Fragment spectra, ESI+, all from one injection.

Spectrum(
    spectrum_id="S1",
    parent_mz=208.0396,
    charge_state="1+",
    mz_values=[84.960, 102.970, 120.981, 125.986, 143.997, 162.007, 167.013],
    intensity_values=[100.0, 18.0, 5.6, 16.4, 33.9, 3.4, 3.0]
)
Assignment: Reads as calcium adduct ion (CaC7H10N3O2+). Estimated probability 0.80. Retention time: 5.0 min.

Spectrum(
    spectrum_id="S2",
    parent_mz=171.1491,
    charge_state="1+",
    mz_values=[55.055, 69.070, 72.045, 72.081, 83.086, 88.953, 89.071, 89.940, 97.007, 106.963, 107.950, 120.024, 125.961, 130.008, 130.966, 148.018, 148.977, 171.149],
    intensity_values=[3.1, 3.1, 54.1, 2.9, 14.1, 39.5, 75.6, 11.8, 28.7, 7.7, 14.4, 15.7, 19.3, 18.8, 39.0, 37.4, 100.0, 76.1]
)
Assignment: Ion formula probably C9H19N2O+. Much of the strong signal is not assigned to this ion. Retention time: 4.7 min.

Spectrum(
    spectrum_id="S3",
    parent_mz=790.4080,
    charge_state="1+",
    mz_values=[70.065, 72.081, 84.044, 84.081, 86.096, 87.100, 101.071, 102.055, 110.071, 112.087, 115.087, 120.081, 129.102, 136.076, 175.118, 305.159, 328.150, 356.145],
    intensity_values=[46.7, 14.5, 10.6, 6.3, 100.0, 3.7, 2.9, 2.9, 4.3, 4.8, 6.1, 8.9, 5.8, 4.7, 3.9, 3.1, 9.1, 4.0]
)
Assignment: By mass alone: 129.102 C6H13N2O+, 120.081 C8H10N+, 115.087 C5H11N2O+, 86.096 C5H12N+, 84.081 C5H10N+, 84.044 C4H6NO+, 72.081 C4H10N+, 70.065 C4H8N+. Retention time: 4.9 min.

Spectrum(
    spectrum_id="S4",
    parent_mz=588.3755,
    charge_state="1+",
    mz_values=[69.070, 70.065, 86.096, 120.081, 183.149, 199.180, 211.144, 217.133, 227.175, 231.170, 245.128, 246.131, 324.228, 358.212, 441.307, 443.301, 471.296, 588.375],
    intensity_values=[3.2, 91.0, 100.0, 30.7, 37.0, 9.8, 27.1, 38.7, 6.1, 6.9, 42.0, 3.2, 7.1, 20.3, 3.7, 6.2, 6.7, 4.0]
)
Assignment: [M+H]+ of C31H49N5O6; a weak lead is CCC(C)C(NC(=O)C1CCCN1C(=O)C(N)Cc1ccccc1)C(=O)NC(CC(C)C)C(=O)NC(C(=O)O)C(C)C or something close to it. Likely class: Polypeptides. Estimated probability 0.53. Retention time: 4.8 min.
Peak formulas, by exact mass: m/z 588.375 precursor; m/z 471.296 C26H39N4O4+; m/z 443.301 C25H39N4O3+; m/z 358.212 C20H28N3O3+; m/z 324.228 C17H30N3O3+; m/z 245.128 C14H17N2O2+; m/z 231.170 C11H23N2O3+; m/z 227.175 C12H23N2O2+; m/z 217.133 C13H17N2O+; m/z 211.144 C11H19N2O2+; m/z 199.180 C11H23N2O+; m/z 183.149 C10H19N2O+; m/z 120.081 C8H10N+; m/z 86.096 C5H12N+; m/z 70.065 C4H8N+
Candidates for C31H49N5O6 [M+H]+, with the chance of each: 30% CCC(C)C(NC(=O)C(NC(=O)C1CCCN1C(=O)C(N)Cc1ccccc1)C(C)CC)C(=O)NC(C(=O)O)C(C)C; 8% CCC(C)C(NC(=O)C1CCCN1C(=O)C(N)Cc1ccccc1)C(=O)NC(CC(C)C)C(=O)NC(C(=O)O)C(C)C; 62% something else

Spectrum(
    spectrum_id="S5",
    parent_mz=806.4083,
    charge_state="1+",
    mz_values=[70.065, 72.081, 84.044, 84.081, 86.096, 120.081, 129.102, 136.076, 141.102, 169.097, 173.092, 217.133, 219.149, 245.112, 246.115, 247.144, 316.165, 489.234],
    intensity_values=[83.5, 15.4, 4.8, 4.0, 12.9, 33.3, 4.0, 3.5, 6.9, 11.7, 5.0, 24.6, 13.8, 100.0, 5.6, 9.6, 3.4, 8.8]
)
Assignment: Likely CC(NC(=O)C(NC(=O)C(N)Cc1ccccc1)C(C)C)C(=O)N1CCCC1C(=O)NC(Cc1ccccc1)C(=O)N1CCCC1C(=O)NC(CCC(=O)O)C(=O)O or a close isomer (C41H55N7O10, [M+H]+). Likely class: Carboxylic acids and derivatives. Estimated probability 0.74. Retention time: 4.5 min.
Peak formulas, by exact mass: m/z 489.234 C24H33N4O7+; m/z 247.144 C14H19N2O2+; m/z 245.112 C10H17N2O5+; m/z 219.149 C13H19N2O+; m/z 217.133 C13H17N2O+; m/z 173.092 C7H13N2O3+; m/z 169.097 C8H13N2O2+; m/z 141.102 C7H13N2O+; m/z 129.102 C6H13N2O+; m/z 120.081 C8H10N+; m/z 86.096 C5H12N+; m/z 84.081 C5H10N+; m/z 84.044 C4H6NO+; m/z 72.081 C4H10N+; m/z 70.065 C4H8N+
Candidates for C41H55N7O10 [M+H]+, with the chance of each: 74% CC(NC(=O)C(NC(=O)C(N)Cc1ccccc1)C(C)C)C(=O)N1CCCC1C(=O)NC(Cc1ccccc1)C(=O)N1CCCC1C(=O)NC(CCC(=O)O)C(=O)O; 26% something else

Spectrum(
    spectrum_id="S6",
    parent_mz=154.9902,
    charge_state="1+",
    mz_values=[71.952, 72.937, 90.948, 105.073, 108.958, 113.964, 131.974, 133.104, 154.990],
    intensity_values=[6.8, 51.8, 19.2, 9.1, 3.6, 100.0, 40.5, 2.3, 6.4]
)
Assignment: Reads as inorganic or metal-containing ion. Estimated probability 0.80. Retention time: 4.9 min.

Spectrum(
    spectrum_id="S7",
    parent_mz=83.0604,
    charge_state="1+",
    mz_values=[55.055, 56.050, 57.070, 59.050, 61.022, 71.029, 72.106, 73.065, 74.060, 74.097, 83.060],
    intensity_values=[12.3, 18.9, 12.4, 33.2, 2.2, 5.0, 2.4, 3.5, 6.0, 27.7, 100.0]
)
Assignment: Ion formula probably C4H7N2+. Retention time: 5.2 min.

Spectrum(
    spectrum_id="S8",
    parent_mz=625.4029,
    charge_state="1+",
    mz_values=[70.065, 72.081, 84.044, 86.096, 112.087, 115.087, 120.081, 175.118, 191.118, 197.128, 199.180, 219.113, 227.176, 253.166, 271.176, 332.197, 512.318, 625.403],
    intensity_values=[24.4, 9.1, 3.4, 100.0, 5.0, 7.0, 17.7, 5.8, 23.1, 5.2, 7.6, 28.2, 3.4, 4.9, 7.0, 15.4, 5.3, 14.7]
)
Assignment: By mass alone: 120.081 C8H10N+, 115.087 C5H11N2O+, 112.087 C5H10N3+, 86.096 C5H12N+, 72.081 C4H10N+, 70.065 C4H8N+. Retention time: 4.7 min.

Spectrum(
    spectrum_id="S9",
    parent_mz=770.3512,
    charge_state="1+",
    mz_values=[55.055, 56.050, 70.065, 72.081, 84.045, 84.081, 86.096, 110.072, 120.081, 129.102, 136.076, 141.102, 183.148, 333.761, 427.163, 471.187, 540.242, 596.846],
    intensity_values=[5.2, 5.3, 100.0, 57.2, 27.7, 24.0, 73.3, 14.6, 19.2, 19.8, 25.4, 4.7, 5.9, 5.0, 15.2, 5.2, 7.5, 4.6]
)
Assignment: [M+Na]+ of C35H53N7O9S; a weak lead is CSCCC(NC(=O)C(NC(=O)C(N)C(C)O)C(C)O)C(=O)N1CCCC1C(=O)NC(CC(C)C)C(=O)NC(Cc1c[nH]c2ccccc12)C(=O)O or something close to it. Likely class: Carboxylic acids and derivatives. This ion alone may not settle the call. Estimated probability 0.50. Retention time: 4.7 min.
Peak formulas, by exact mass: m/z 183.148 C10H19N2O+; m/z 141.102 C7H13N2O+; m/z 136.076 C8H10NO+; m/z 129.102 C6H13N2O+; m/z 120.081 C8H10N+; m/z 110.072 C5H8N3+; m/z 86.096 C5H12N+; m/z 84.081 C5H10N+; m/z 84.045 C4H6NO+; m/z 72.081 C4H10N+; m/z 70.065 C4H8N+; m/z 56.050 C3H6N+; m/z 55.055 C4H7+

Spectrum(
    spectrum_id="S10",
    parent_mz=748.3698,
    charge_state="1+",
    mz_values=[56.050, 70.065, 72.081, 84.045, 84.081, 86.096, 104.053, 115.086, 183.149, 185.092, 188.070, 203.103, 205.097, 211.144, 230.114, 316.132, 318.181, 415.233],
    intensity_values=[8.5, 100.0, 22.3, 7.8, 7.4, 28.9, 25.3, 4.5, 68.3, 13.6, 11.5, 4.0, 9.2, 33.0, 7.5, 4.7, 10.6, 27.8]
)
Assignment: [M+H]+ of C35H53N7O9S; a weak lead is CSCCC(NC(=O)C(NC(=O)C(N)C(C)O)C(C)O)C(=O)N1CCCC1C(=O)NC(CC(C)C)C(=O)NC(Cc1c[nH]c2ccccc12)C(=O)O or something close to it. Likely class: Carboxylic acids and derivatives. Estimated probability 0.51. Retention time: 4.7 min.
Peak formulas, by exact mass: m/z 318.181 C17H24N3O3+; m/z 230.114 C9H16N3O4+; m/z 211.144 C11H19N2O2+; m/z 205.097 C11H13N2O2+; m/z 188.070 C11H10NO2+; m/z 185.092 C8H13N2O3+; m/z 183.149 C10H19N2O+; m/z 115.086 C5H11N2O+; m/z 104.053 C4H10NS+; m/z 86.096 C5H12N+; m/z 84.081 C5H10N+; m/z 84.045 C4H6NO+; m/z 72.081 C4H10N+; m/z 70.065 C4H8N+; m/z 56.050 C3H6N+
Candidates for C35H53N7O9S [M+H]+, with the chance of each: 33% CSCCC(NC(=O)C(NC(=O)C(N)C(C)O)C(C)O)C(=O)N1CCCC1C(=O)NC(CC(C)C)C(=O)NC(Cc1c[nH]c2ccccc12)C(=O)O; 67% something else

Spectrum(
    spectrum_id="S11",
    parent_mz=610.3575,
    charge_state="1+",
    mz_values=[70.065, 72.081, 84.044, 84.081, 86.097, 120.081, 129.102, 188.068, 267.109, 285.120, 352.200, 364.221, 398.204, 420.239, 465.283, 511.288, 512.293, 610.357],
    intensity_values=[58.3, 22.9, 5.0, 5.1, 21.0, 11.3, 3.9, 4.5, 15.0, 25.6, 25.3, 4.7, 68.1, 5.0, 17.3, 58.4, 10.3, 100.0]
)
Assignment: [M+Na]+ of C31H49N5O6; a weak lead is CCC(C)C(NC(=O)C(NC(=O)C1CCCN1C(=O)C(N)Cc1ccccc1)C(C)CC)C(=O)NC(C(=O)O)C(C)C or something close to it. Likely class: Polypeptides. Estimated probability 0.52. Retention time: 4.8 min.
Peak formulas, by exact mass: m/z 610.357 precursor; m/z 511.288 C26H40N4NaO5+; m/z 465.283 C25H38N4NaO3+; m/z 420.239 C23H34NO6+; m/z 352.200 C19H27N3NaO2+; m/z 267.109 C11H15N4O4+; m/z 188.068 C9H11NNaO2+; m/z 129.102 C6H13N2O+; m/z 120.081 C8H10N+; m/z 86.097 C5H12N+; m/z 84.081 C5H10N+; m/z 84.044 C4H6NO+; m/z 72.081 C4H10N+; m/z 70.065 C4H8N+

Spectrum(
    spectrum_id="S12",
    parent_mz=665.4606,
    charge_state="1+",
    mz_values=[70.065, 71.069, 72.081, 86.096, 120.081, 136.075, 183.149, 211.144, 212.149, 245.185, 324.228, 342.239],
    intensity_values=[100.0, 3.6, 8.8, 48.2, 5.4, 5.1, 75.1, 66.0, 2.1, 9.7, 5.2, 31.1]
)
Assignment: Ion formula probably C34H61N6O7+. Likely class: Carboxylic acids and derivatives. Estimated probability 0.82. Retention time: 5.1 min.
Peak formulas, by exact mass: m/z 342.239 C17H32N3O4+; m/z 324.228 C17H30N3O3+; m/z 211.144 C11H19N2O2+; m/z 183.149 C10H19N2O+; m/z 136.075 C8H10NO+; m/z 120.081 C8H10N+; m/z 86.096 C5H12N+; m/z 72.081 C4H10N+; m/z 70.065 C4H8N+

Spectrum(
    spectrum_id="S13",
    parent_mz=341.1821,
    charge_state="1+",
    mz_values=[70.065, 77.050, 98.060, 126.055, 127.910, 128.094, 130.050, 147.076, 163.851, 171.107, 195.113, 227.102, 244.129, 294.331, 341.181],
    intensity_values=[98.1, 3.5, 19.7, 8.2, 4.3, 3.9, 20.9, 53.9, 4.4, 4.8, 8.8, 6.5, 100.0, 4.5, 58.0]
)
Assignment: Likely Pro-Pro-Gln, NC(=O)CCC(NC(=O)C1CCCN1C(=O)C1CCCN1)C(=O)O or a close isomer (C15H24N4O5, [M+H]+). Estimated probability 0.74. Retention time: 5.1 min.
Peak formulas, by exact mass: m/z 341.181 precursor; m/z 244.129 C10H18N3O4+; m/z 227.102 C10H15N2O4+; m/z 195.113 C10H15N2O2+; m/z 147.076 C5H11N2O3+; m/z 130.050 C5H8NO3+; m/z 126.055 C6H8NO2+; m/z 98.060 C5H8NO+; m/z 70.065 C4H8N+
Candidates for C15H24N4O5 [M+H]+, with the chance of each: 74% Pro-Pro-Gln, NC(=O)CCC(NC(=O)C1CCCN1C(=O)C1CCCN1)C(=O)O; 26% something else

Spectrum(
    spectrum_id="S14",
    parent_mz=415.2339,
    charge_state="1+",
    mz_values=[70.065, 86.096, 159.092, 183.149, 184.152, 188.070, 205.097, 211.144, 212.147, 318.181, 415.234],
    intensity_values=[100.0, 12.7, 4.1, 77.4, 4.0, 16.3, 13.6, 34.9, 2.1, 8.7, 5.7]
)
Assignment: [M+H]+ of C22H30N4O4; a weak lead is CCC(C)C(NC(=O)C1CCCN1)C(=O)NC(Cc1c[nH]c2ccccc12)C(=O)O or something close to it. Estimated probability 0.53. Retention time: 5.1 min.
Peak formulas, by exact mass: m/z 415.234 precursor; m/z 318.181 C17H24N3O3+; m/z 211.144 C11H19N2O2+; m/z 205.097 C11H13N2O2+; m/z 188.070 C11H10NO2+; m/z 183.149 C10H19N2O+; m/z 159.092 C10H11N2+; m/z 86.096 C5H12N+; m/z 70.065 C4H8N+
Candidates for C22H30N4O4 [M+H]+, with the chance of each: 23% CC(C)CC(NC(=O)C1CCCN1)C(=O)NC(Cc1c[nH]c2ccccc12)C(=O)O; 10% CCC(C)C(NC(=O)C1CCCN1)C(=O)NC(Cc1c[nH]c2ccccc12)C(=O)O; 67% something else

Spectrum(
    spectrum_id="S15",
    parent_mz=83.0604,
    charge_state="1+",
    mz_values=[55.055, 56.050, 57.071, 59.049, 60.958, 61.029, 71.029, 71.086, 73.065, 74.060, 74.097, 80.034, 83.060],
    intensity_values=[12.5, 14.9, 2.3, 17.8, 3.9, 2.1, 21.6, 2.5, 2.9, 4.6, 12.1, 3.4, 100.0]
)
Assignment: Ion formula probably C4H7N2+. Retention time: 4.7 min.

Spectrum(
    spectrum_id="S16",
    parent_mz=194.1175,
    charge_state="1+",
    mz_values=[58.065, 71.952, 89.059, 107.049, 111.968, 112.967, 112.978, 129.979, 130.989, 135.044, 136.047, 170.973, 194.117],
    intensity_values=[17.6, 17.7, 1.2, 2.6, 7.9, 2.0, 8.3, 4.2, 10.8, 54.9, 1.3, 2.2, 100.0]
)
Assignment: Likely formula C11H16NO2 ([M]+, ion C11H16NO2+). Estimated probability 0.81. Retention time: 4.7 min.
Peak formulas, by exact mass: m/z 194.117 precursor; m/z 135.044 C8H7O2+; m/z 107.049 C7H7O+; m/z 58.065 C3H8N+
Candidates for C11H16NO2 [M]+, with the chance of each: 48% (4-carboxyphenyl)methyl-trimethylazanium, C[N+](C)(C)Cc1ccc(C(=O)O)cc1; 3% (3-carboxyphenyl)methyl-trimethylazanium, C[N+](C)(C)Cc1cccc(C(=O)O)c1; 49% something else

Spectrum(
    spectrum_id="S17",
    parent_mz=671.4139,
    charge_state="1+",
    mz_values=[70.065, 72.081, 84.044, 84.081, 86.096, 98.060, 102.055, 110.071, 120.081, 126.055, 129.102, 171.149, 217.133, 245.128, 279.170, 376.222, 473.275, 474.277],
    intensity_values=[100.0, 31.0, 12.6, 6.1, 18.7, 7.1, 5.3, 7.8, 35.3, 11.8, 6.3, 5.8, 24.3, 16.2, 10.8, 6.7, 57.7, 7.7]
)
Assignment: [M+H]+ of C35H54N6O7; a weak lead is CC(C)CC(NC(=O)C(Cc1ccccc1)NC(=O)C1CCCN1C(=O)C1CCCN1C(=O)C(NC(=O)C(N)C(C)C)C(C)C)C(=O)O or something close to it. Likely class: Polypeptides. Estimated probability 0.59. Retention time: 4.8 min.
Peak formulas, by exact mass: m/z 473.275 C25H37N4O5+; m/z 376.222 C20H30N3O4+; m/z 279.170 C15H23N2O3+; m/z 245.128 C14H17N2O2+; m/z 217.133 C13H17N2O+; m/z 171.149 C9H19N2O+; m/z 129.102 C6H13N2O+; m/z 126.055 C6H8NO2+; m/z 120.081 C8H10N+; m/z 110.071 C5H8N3+; m/z 102.055 C4H8NO2+; m/z 98.060 C5H8NO+; m/z 86.096 C5H12N+; m/z 84.081 C5H10N+; m/z 84.044 C4H6NO+; m/z 72.081 C4H10N+; m/z 70.065 C4H8N+
Candidates for C35H54N6O7 [M+H]+, with the chance of each: 59% CC(C)CC(NC(=O)C(Cc1ccccc1)NC(=O)C1CCCN1C(=O)C1CCCN1C(=O)C(NC(=O)C(N)C(C)C)C(C)C)C(=O)O; 4% CCC(C)C(NC(=O)C(Cc1ccccc1)NC(=O)C1CCCN1C(=O)C1CCCN1C(=O)C(NC(=O)C(N)C(C)C)C(C)C)C(=O)O (in silico); 37% something else

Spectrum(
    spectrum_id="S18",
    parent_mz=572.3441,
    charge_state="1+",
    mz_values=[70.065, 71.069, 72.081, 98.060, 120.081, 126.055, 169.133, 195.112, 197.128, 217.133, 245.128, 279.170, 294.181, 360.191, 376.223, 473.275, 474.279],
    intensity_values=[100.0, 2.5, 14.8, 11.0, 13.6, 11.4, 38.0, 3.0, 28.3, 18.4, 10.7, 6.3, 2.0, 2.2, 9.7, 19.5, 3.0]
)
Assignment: [M+H]+ of C30H45N5O6; a weak lead is CC(C)CC(NC(=O)C(Cc1ccccc1)NC(=O)C1CCCN1C(=O)C1CCCN1C(=O)C(N)C(C)C)C(=O)O or something close to it. Likely class: Polypeptides. Estimated probability 0.62. Retention time: 4.6 min.
Peak formulas, by exact mass: m/z 473.275 C25H37N4O5+; m/z 376.223 C20H30N3O4+; m/z 279.170 C15H23N2O3+; m/z 245.128 C14H17N2O2+; m/z 217.133 C13H17N2O+; m/z 197.128 C10H17N2O2+; m/z 169.133 C9H17N2O+; m/z 126.055 C6H8NO2+; m/z 120.081 C8H10N+; m/z 98.060 C5H8NO+; m/z 72.081 C4H10N+; m/z 70.065 C4H8N+
Candidates for C30H45N5O6 [M+H]+, with the chance of each: 62% CC(C)CC(NC(=O)C(Cc1ccccc1)NC(=O)C1CCCN1C(=O)C1CCCN1C(=O)C(N)C(C)C)C(=O)O; 38% something else

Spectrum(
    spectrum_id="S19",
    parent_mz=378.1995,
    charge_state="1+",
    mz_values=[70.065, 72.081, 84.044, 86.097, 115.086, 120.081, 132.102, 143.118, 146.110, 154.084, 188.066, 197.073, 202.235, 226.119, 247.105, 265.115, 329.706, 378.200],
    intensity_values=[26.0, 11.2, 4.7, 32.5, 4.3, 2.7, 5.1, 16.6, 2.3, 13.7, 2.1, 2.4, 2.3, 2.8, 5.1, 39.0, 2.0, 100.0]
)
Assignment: Likely formula C17H29N3O5 ([M+Na]+, ion C17H29N3NaO5+). This scan alone may not settle the call. Estimated probability 0.89. Retention time: 4.6 min.
Peak formulas, by exact mass: m/z 378.200 precursor; m/z 265.115 C11H18N2NaO4+; m/z 247.105 C11H16N2NaO3+; m/z 226.119 C10H16N3O3+; m/z 188.066 C6H10N3O4+; m/z 154.084 C6H13NNaO2+; m/z 143.118 C7H15N2O+; m/z 132.102 C6H14NO2+; m/z 120.081 C8H10N+; m/z 115.086 C5H11N2O+; m/z 86.097 C5H12N+; m/z 84.044 C4H6NO+; m/z 72.081 C4H10N+; m/z 70.065 C4H8N+

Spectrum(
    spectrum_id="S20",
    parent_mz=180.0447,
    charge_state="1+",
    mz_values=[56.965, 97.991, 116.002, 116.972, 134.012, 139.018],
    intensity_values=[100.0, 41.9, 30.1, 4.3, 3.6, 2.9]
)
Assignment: Reads as calcium adduct ion (CaC6H10N3O+). Estimated probability 0.94. Retention time: 5.0 min.

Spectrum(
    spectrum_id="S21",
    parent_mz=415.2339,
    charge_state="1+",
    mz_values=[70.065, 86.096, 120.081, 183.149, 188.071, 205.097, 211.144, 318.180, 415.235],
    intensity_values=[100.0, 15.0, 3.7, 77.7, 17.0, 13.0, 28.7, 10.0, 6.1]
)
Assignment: [M+H]+ of C22H30N4O4; a weak lead is CCC(C)C(NC(=O)C1CCCN1)C(=O)NC(Cc1c[nH]c2ccccc12)C(=O)O or something close to it. Estimated probability 0.53. Retention time: 4.6 min.
Peak formulas, by exact mass: m/z 415.235 precursor; m/z 211.144 C11H19N2O2+; m/z 205.097 C11H13N2O2+; m/z 188.071 C11H10NO2+; m/z 183.149 C10H19N2O+; m/z 86.096 C5H12N+; m/z 70.065 C4H8N+
Candidates for C22H30N4O4 [M+H]+, with the chance of each: 23% CC(C)CC(NC(=O)C1CCCN1)C(=O)NC(Cc1c[nH]c2ccccc12)C(=O)O; 10% CCC(C)C(NC(=O)C1CCCN1)C(=O)NC(Cc1c[nH]c2ccccc12)C(=O)O; 67% something else

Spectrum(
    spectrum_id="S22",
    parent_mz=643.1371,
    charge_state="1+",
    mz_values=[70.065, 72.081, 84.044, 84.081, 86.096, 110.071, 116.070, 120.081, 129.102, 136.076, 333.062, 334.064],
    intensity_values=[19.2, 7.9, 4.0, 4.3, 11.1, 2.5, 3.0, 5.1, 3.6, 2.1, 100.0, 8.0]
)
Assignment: [2M+Na]+ of C12H14N4O4S; best candidate, uncertain: Sulfadimethoxine, COc1cc(NS(=O)(=O)c2ccc(N)cc2)nc(OC)n1. Likely class: Benzene and substituted derivatives. This ion alone may not settle the call. Estimated probability 0.69. Retention time: 4.9 min.
Peak formulas, by exact mass: m/z 120.081 C8H10N+; m/z 86.096 C5H12N+; m/z 84.081 C5H10N+; m/z 72.081 C4H10N+; m/z 70.065 C4H8N+

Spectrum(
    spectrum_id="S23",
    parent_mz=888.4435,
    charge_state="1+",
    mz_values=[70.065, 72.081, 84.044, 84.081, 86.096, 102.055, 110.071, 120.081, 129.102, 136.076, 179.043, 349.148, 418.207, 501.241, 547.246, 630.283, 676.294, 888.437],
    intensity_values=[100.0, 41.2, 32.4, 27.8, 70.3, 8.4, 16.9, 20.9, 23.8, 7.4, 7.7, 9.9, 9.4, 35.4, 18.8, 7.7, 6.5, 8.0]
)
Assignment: Likely formula C39H63N9O13 ([M+Na]+, ion C39H63N9NaO13+). Likely class: Polypeptides. This ion alone may not settle the call. Estimated probability 0.80. Retention time: 4.6 min.
Peak formulas, by exact mass: m/z 888.437 precursor; m/z 136.076 C8H10NO+; m/z 129.102 C6H13N2O+; m/z 120.081 C8H10N+; m/z 110.071 C5H8N3+; m/z 102.055 C4H8NO2+; m/z 86.096 C5H12N+; m/z 84.081 C5H10N+; m/z 84.044 C4H6NO+; m/z 72.081 C4H10N+; m/z 70.065 C4H8N+

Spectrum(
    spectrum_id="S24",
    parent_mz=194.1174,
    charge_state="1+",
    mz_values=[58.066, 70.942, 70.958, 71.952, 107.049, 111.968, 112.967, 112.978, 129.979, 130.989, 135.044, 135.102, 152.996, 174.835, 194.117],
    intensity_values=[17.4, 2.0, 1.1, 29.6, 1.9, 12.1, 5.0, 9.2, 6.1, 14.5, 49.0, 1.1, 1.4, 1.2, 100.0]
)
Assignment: Likely formula C11H16NO2 ([M]+, ion C11H16NO2+). Retention time: 5.3 min.

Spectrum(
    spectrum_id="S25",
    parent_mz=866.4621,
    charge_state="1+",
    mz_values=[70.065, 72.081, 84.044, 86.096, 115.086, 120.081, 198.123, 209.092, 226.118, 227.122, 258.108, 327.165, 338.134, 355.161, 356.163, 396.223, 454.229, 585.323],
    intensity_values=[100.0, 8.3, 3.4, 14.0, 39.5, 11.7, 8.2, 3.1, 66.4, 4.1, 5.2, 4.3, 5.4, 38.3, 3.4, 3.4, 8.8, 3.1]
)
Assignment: Likely formula C39H63N9O13 ([M+H]+, ion C39H64N9O13+). Likely class: Polypeptides. Estimated probability 0.85. Retention time: 4.6 min.
Peak formulas, by exact mass: m/z 338.134 C15H20N3O6+; m/z 258.108 C10H16N3O5+; m/z 226.118 C10H16N3O3+; m/z 198.123 C9H16N3O2+; m/z 120.081 C8H10N+; m/z 115.086 C5H11N2O+; m/z 86.096 C5H12N+; m/z 72.081 C4H10N+; m/z 70.065 C4H8N+

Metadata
Sample origin: Escherichia coli
MS platform: Q Exactive
Preparation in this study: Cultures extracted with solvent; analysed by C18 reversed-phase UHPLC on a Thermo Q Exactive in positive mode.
Method: C18 RP-UHPLC positive, Q Exactive
Title: cheese cultures - Jan 2018
